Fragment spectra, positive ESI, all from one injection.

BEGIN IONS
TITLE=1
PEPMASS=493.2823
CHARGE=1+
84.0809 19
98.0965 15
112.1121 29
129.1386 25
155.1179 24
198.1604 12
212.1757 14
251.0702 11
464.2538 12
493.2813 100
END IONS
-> [M+H]+ of C28H36N4O4; a weak lead is O=C1CC2NCCCNCCCCN(CCCN1)C(=O)C1c3c(cccc32)OC1c1ccc(O)cc1 or something close to it. Confidence 0.51. tR 89 s.
Possible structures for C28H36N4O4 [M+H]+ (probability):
  O=C1C2c3cc(ccc3OC2c2ccc(O)cc2)C2CC(O)=NCCCN1CCCCNCCCN2 30%
  O=C1CC2NCCCNCCCCN(CCCN1)C(=O)C1c3c(cccc32)OC1c1ccc(O)cc1 18%
  O=C1CC2NCCCNCCCCN(CCCN1)C(=O)C=Cc1ccc(O)c(c1)Oc1ccc2cc1 8%
  not listed 44%
Peak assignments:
  84.0809: C5H10N+
  98.0965: C6H12N+
  112.1121: C7H14N+
  129.1386: C7H17N2+
  155.1179: C8H15N2O+
  198.1604: C10H20N3O+
  212.1757: C11H22N3O+
  251.0702: C16H11O3+
  464.2538: C27H34N3O4+ (loss of CH3N)
  493.2813: C28H37N4O4+ (precursor)

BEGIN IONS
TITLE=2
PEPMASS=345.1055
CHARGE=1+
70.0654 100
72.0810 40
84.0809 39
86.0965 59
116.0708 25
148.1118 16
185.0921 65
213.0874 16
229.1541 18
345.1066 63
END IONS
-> Ion formula probably C15H18N2NaO6+. Another ion of the same compound would help confirm this. Confidence 0.84. tR 90 s.
Peak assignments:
  70.0654: C4H8N+
  72.0810: C4H10N+
  84.0809: C5H10N+
  86.0965: C5H12N+
  116.0708: C5H10NO2+
  148.1118: C10H14N+
  185.0921: C8H13N2O3+
  345.1066: C15H18N2NaO6+ (precursor)

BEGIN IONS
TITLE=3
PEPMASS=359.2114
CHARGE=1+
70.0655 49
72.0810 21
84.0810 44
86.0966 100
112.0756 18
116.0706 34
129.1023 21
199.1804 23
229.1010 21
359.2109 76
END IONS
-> Ion formula probably C16H31N4O3S+. Confidence 0.64. tR 90 s.
Peak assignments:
  70.0655: C4H8N+
  72.0810: C4H10N+
  84.0810: C5H10N+
  86.0966: C5H12N+
  112.0756: C6H10NO+
  116.0706: C5H10NO2+
  129.1023: C6H13N2O+
  199.1804: C11H23N2O+
  229.1010: C10H17N2O2S+
  359.2109: C16H31N4O3S+ (precursor)

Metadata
Sample origin: Mus musculus
Mass spectrometer: Q Exactive
Study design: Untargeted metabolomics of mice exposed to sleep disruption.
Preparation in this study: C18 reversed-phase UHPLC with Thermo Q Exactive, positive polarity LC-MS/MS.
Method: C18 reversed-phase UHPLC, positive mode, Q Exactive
Strain: C57BL/6N
Treatment: sleep disruption (group not specified)
Dataset: ONR MouseStudy
Tags: Sleep disruption
